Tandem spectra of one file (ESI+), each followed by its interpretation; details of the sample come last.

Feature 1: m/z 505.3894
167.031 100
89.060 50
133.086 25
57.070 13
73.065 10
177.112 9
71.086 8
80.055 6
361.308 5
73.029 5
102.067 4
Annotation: Low-mass fragments fit 133.086 C6H13O3+, 89.060 C4H9O2+, 73.065 C4H9O+, 71.086 C5H11+, 57.070 C4H9+. Commonly read as 133.086 (polyethylene glycol unit), 89.060 (polyethylene glycol unit), though other structures fit. It comes off at 9.0 min.

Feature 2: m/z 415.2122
119.086 100 C9H11+
104.992 11
376.894 4
113.024 4 C5H5O3+
Annotation: Ion formula probably C24H31O6+. A better scan would help confirm this. It comes off at 9.3 min.
Ranked candidates: Schizandrin, COc1cc2c(c(OC)c1OC)-c1c(cc(OC)c(OC)c1OC)CC(C)(O)C(C)C2 as [M+H-H2O]+ (0.22) | Dimethyldibenzylidene sorbitol, Cc1ccc(C2OC3COC(c4ccc(C)c(C)c4)OC3C(C(O)CO)O2)cc1C as [M+H]+ (0.06) | other (0.72)

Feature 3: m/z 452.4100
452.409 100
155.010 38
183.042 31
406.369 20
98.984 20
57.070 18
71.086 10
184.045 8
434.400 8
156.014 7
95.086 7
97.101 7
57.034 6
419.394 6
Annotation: Neutral losses: H2O to 434.400, C2H6O to 406.369. Low-mass fragments fit 97.101 C7H13+, 95.086 C7H11+, 71.086 C5H11+, 57.070 C4H9+, 57.034 C3H5O+. It comes off at 9.3 min.

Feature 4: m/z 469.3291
469.329 100 C28H46NaO4+ (precursor)
159.042 48 C8H8NaO2+
333.277 24 C20H38NaO2+
Annotation: Ion formula probably C28H46NaO4+. It comes off at 9.4 min.

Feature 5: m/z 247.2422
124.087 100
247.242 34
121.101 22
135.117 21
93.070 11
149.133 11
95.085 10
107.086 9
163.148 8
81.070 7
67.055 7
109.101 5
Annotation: Composition C18H31+; not identified further. It comes off at 9.4 min.

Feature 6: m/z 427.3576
165.091 100 C10H13O2+
69.070 24 C5H9+
427.359 12 C29H47O2+ (precursor)
83.086 12 C6H11+
191.107 10 C12H15O2+
409.347 8 C29H45O+ loss of H2O
86.097 8
121.102 7
205.122 7 C13H17O2+
57.070 7 C4H9+
55.055 7 C4H7+
81.070 7 C6H9+
95.085 6 C7H11+
163.111 6 C11H15O+
Annotation: Tentatively CC(C)=CCCC(C)=CCCC(C)CCCC1(C)CCc2c(C)c(O)c(C)c(C)c2O1 or a related isomer (C29H46O2, [M+H]+). Likely class: Prenol lipids. It comes off at 9.4 min.
Ranked candidates for C29H46O2 [M+H]+: CC(C)=CCCC(C)=CCCC(C)CCCC1(C)CCc2c(C)c(O)c(C)c(C)c2O1 (0.29) | other (0.71)

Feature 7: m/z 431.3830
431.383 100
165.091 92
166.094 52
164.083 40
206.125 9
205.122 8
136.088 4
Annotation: Low-mass fragments fit 165.091 C10H13O2+. Tentative formulas, best first: C24H51N2O4+ (score 0.17, explains 66%). It comes off at 10.1 min.

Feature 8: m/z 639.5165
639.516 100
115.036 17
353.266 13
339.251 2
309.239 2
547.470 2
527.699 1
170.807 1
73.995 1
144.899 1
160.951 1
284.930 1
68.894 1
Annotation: Tentative formulas, best first: C36H72NaO7+ (score 0.22, explains 61%). It comes off at 10.3 min.

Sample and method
Source given for the study: environmental samples
Instrument: Q Exactive
Sample metadata: method: C18 reversed-phase, positive mode, Q Exactive DDA
Dataset: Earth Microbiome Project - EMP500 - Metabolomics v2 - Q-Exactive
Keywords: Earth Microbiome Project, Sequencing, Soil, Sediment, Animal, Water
